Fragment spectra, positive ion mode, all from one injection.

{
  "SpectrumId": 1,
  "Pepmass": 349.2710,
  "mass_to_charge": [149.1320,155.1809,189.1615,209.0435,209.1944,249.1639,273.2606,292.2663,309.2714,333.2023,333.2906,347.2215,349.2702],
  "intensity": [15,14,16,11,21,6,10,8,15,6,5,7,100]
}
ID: Tentative composition C22H37O3+. A better scan would help confirm this. RT = 476 s

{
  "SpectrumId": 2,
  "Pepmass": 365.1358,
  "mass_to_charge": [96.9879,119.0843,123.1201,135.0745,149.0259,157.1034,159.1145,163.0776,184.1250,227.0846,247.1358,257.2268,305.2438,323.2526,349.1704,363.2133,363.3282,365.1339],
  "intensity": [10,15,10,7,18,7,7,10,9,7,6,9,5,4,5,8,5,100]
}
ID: Tentative composition C20H22NaO5+. RT = 477 s

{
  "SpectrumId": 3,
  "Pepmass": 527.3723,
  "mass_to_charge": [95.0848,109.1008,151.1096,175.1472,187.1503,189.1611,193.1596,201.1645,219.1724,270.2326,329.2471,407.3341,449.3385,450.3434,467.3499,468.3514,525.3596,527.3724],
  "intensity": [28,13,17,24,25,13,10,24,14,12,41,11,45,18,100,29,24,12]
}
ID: Tentative composition C33H51O5+. RT = 478 s.
Peaks: 527.3724 = C33H51O5+ (precursor) | 467.3499 = C31H47O3+ loss of C2H4O2 | 449.3385 = C31H45O2+ loss of C2H6O3 | 329.2471 = C22H33O2+ | 219.1724 = C15H23O+ | 201.1645 = C15H21+ | 193.1596 = C13H21O+ | 175.1472 = C13H19+ | 109.1008 = C8H13+ | 95.0848 = C7H11+

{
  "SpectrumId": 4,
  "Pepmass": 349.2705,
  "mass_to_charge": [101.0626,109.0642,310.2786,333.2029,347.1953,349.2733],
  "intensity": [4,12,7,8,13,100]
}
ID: Tentative composition C22H37O3+. A better scan would help confirm this. RT = 478 s

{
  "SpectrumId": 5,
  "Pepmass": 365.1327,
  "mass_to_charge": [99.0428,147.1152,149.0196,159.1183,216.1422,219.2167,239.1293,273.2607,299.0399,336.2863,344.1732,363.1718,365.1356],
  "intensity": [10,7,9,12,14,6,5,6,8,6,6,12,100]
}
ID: Tentative composition C20H22NaO5+. A better scan would help confirm this. RT = 478 s

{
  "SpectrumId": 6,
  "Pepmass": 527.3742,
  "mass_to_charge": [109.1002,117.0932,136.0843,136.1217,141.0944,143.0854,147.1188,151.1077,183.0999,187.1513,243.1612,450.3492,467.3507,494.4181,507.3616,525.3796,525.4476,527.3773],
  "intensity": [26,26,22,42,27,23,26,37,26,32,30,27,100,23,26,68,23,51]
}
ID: Precursor loses C2H4O2 to 467.3507. Fragments with one fitting formula: 143.0854 C11H11+. RT = 479 s

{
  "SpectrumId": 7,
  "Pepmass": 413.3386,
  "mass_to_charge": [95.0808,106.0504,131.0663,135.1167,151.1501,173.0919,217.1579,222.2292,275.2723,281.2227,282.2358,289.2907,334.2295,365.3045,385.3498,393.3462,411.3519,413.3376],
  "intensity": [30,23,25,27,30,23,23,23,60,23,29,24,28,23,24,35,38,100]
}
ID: Tentative composition C28H45O2+. A better scan would help confirm this. Some main peaks are unassigned, so the spectrum may be mixed. RT = 480 s

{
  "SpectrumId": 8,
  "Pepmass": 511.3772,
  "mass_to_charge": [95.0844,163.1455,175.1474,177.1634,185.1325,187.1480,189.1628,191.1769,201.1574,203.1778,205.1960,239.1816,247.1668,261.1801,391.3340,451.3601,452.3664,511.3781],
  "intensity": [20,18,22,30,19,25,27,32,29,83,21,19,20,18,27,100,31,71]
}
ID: The ion is C33H51O4+. RT = 482 s

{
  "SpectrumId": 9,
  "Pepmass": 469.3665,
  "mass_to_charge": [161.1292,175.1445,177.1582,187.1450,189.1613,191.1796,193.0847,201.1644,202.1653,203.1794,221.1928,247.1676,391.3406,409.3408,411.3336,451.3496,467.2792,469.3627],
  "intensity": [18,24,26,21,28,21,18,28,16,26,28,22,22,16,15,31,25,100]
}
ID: The ion is C31H49O3+. RT = 482 s

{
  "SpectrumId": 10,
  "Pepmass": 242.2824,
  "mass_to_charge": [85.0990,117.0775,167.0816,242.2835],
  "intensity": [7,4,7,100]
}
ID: Tentative composition C16H36N+. RT = 482 s

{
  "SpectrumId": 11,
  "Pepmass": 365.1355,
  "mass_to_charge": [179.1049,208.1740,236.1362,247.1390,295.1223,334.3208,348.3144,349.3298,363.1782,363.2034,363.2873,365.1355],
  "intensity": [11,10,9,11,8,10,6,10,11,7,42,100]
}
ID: Tentative composition C20H22NaO5+. A better scan would help confirm this. RT = 482 s

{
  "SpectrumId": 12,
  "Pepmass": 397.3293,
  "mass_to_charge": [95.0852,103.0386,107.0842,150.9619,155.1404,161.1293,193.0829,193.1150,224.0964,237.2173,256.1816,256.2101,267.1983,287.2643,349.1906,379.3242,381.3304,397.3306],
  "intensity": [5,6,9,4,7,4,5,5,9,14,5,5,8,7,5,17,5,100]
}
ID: The ion is C24H45O4+. A better scan would help confirm this. RT = 483 s

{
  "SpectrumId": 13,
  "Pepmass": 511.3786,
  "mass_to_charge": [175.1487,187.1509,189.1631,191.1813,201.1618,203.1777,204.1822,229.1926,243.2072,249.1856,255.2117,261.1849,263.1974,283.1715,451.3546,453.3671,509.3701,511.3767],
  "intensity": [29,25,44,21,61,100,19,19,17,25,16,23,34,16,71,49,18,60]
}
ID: Tentative composition C33H51O4+. RT = 483 s.
Peaks: 451.3546 = C31H47O2+ loss of C2H4O2 | 261.1849 = C17H25O2+ | 255.2117 = C19H27+ | 249.1856 = C16H25O2+ | 203.1777 = C15H23+ | 201.1618 = C15H21+ | 189.1631 = C14H21+ | 175.1487 = C13H19+

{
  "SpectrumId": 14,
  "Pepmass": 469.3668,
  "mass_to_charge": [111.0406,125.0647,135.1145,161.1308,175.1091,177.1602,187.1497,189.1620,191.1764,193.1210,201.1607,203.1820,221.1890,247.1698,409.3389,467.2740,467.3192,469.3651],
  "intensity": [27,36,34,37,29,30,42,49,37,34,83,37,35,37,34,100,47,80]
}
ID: Tentative composition C31H49O3+. Some main peaks are unassigned, so the spectrum may be mixed. RT = 484 s

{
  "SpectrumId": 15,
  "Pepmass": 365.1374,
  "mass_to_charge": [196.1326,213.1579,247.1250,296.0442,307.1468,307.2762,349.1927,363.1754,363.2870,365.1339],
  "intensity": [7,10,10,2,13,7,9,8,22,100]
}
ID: Tentative composition C20H22NaO5+. A better scan would help confirm this. RT = 484 s

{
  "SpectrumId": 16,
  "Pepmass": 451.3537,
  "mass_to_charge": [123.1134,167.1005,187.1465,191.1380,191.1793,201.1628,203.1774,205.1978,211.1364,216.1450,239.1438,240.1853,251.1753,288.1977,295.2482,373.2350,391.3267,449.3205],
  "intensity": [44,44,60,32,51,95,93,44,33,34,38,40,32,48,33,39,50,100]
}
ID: The ion is C31H47O2+. A better scan would help confirm this. Some main peaks are unassigned, so the spectrum may be mixed. RT = 485 s

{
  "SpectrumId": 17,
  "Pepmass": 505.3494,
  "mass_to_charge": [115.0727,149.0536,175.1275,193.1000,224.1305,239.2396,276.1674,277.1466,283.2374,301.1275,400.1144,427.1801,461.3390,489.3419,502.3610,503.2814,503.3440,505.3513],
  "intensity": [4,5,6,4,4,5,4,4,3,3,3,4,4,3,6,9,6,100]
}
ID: Tentative composition C30H49O6+. A better scan would help confirm this. RT = 485 s

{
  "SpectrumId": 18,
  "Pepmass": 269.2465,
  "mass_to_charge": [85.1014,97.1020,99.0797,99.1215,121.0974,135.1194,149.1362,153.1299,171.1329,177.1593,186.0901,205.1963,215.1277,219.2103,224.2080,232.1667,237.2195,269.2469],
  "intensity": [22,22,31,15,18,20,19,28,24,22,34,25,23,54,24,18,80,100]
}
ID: Likely formula C17H32O2 ([M+H]+, ion C17H33O2+). RT = 485 s

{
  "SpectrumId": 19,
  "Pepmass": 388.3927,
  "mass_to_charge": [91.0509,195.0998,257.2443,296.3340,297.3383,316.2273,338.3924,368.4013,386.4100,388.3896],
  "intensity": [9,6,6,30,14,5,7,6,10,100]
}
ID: The ion is C27H50N+. RT = 486 s

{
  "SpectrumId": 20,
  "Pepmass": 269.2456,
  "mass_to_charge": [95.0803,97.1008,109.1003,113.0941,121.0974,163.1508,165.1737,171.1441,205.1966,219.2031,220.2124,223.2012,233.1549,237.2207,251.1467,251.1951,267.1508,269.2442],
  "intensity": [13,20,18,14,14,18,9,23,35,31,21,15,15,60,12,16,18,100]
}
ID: Precursor loses CH4O to 237.2207. Fragments with one fitting formula: 97.1008 C7H13+. RT = 486 s

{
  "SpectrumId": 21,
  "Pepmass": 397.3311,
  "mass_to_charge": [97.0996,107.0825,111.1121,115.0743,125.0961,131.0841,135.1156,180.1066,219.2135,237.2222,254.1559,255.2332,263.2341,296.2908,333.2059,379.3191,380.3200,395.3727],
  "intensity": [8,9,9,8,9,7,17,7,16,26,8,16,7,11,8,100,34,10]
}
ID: Likely formula C24H44O4 ([M+H]+, ion C24H45O4+). RT = 486 s.
Peaks: 379.3191 = C24H43O3+ loss of H2O | 255.2332 = C16H31O2+ | 237.2222 = C16H29O+ | 135.1156 = C10H15+ | 131.0841 = C10H11+ | 125.0961 = C8H13O+ | 115.0743 = C6H11O2+

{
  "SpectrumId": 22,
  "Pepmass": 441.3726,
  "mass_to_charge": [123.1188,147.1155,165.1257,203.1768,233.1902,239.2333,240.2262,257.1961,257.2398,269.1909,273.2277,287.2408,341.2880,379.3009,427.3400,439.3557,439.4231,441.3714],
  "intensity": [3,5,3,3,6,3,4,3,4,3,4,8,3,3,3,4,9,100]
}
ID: Tentative composition C30H49O2+. RT = 487 s

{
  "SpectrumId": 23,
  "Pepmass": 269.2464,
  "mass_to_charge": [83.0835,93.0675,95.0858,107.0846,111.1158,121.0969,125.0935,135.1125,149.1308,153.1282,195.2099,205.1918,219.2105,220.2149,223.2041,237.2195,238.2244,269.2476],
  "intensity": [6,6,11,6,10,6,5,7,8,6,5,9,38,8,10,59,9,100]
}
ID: The ion is C17H33O2+. RT = 488 s.
Peaks: 269.2476 = C17H33O2+ (precursor) | 237.2195 = C16H29O+ loss of CH4O | 223.2041 = C15H27O+ loss of C2H6O | 219.2105 = C16H27+ loss of CH6O2 | 195.2099 = C14H27+ loss of C3H6O2 | 153.1282 = C10H17O+ | 111.1158 = C8H15+ | 107.0846 = C8H11+ | 95.0858 = C7H11+

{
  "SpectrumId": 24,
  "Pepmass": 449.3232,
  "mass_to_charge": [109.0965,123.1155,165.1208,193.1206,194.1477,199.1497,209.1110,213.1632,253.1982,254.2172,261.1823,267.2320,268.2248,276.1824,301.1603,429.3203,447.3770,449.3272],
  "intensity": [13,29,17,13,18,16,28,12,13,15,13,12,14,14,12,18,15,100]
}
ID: Tentative composition C25H46NaO5+. Another ion of the same compound would help confirm this. RT = 488 s

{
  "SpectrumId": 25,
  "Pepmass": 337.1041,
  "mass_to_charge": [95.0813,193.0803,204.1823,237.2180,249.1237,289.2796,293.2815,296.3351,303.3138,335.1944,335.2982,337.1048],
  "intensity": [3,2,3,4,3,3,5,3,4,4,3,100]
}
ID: Tentative composition C18H18NaO5+. RT = 489 s

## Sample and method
Sample origin: Homo sapiens
Mass spectrometer: maXis
Preparation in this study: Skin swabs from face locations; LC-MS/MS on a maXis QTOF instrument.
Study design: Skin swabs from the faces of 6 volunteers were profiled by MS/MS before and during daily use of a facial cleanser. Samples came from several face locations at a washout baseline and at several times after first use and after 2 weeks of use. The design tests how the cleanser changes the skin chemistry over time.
Sample metadata: time: day 1, 0 hours after first use; treatment: Colgate facial cleanser; material: facial skin swab
Project: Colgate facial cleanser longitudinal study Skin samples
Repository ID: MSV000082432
